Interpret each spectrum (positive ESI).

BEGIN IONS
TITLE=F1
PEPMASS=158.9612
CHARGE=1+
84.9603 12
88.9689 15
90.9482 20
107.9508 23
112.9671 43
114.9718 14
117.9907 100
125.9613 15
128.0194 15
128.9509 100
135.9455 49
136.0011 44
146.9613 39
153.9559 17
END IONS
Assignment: Likely inorganic or metal-containing ion. Confidence 0.80. RT = 0.5 min

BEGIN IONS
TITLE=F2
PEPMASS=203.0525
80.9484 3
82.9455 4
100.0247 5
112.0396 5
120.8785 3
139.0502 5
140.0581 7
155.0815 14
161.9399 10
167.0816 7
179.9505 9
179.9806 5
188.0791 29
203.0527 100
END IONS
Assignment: Ion formula probably C6H12NaO6+. This scan alone may not settle the call. RT = 0.6 min

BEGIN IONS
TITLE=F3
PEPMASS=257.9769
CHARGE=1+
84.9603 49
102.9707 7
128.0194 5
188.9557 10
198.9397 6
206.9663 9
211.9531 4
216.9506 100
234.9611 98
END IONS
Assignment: Likely inorganic or metal-containing ion. Confidence 0.80. RT = 0.5 min

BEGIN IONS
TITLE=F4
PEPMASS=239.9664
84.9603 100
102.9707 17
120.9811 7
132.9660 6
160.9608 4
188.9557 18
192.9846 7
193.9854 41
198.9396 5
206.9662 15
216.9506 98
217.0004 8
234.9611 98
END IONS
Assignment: Likely inorganic or metal-containing ion. Confidence 0.80. RT = 0.5 min

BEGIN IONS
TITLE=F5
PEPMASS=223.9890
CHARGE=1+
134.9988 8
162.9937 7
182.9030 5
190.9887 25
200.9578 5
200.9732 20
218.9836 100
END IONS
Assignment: Likely metal adduct ion. Confidence 0.58. RT = 0.6 min

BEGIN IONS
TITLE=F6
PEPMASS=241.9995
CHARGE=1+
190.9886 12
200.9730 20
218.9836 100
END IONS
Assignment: Likely inorganic or metal-containing ion. Confidence 0.80. RT = 0.6 min

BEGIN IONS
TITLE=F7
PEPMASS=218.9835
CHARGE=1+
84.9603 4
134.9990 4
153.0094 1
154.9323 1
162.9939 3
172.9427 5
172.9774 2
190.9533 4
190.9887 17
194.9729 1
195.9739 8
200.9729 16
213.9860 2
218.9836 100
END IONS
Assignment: Likely inorganic or metal-containing ion. Confidence 0.80. RT = 0.6 min

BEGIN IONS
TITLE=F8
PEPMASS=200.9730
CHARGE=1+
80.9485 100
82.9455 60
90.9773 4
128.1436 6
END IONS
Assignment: Likely inorganic or metal-containing ion. Confidence 0.80. RT = 0.6 min

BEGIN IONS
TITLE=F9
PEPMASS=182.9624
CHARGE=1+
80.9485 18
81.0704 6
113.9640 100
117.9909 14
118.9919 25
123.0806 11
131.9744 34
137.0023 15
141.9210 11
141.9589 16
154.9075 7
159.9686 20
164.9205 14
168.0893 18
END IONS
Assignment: Likely inorganic or metal-containing ion. This scan alone may not settle the call. Confidence 0.78. RT = 0.6 min

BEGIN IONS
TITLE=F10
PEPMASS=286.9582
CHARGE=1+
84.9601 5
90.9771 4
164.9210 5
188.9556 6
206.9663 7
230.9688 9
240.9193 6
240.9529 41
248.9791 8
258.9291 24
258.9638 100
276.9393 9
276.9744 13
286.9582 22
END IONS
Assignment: Likely inorganic or metal-containing ion. Confidence 0.80. RT = 0.6 min

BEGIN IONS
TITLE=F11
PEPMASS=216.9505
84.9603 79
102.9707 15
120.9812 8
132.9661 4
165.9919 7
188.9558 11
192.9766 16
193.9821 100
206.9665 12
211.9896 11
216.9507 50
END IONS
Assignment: Likely inorganic or metal-containing ion. Confidence 0.80. RT = 0.5 min

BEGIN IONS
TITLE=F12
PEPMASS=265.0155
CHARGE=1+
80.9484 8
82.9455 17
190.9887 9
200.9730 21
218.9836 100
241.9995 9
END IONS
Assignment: Likely inorganic or metal-containing ion. Confidence 0.80. RT = 0.6 min

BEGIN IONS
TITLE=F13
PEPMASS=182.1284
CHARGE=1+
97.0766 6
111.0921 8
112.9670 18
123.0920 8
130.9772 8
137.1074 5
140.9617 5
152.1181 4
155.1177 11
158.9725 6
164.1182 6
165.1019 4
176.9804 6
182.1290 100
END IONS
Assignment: Likely formula C9H15N3O ([M+H]+, ion C9H16N3O+). Confidence 0.78. RT = 0.5 min.
Fragment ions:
- 97.0766 = C5H9N2+
- 111.0921 = C6H11N2+
- 123.0920 = C7H11N2+
- 137.1074 = C8H13N2+
- 152.1181 = C8H14N3+
- 155.1177 = C8H15N2O+
- 164.1182 = C9H14N3+
- 165.1019 = C9H13N2O+
- 182.1290 = precursor

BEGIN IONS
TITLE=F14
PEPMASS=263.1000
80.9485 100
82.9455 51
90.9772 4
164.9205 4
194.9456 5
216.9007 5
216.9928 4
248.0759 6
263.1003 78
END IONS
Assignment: Composition C11H16N2NaO4+; not identified further. This ion alone may not settle the call. Much of the strong signal is not assigned to this ion. RT = 0.6 min

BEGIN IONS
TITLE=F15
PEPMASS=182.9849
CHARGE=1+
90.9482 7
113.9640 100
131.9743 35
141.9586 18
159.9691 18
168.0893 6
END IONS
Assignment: Likely inorganic or metal-containing ion. This scan alone may not settle the call. Confidence 0.78. RT = 0.5 min

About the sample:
Source given for the study: environmental samples
Acquired on: Q Exactive
Sample: material: seawater dissolved organic matter; method: DDA acquisition, positive mode
Dataset: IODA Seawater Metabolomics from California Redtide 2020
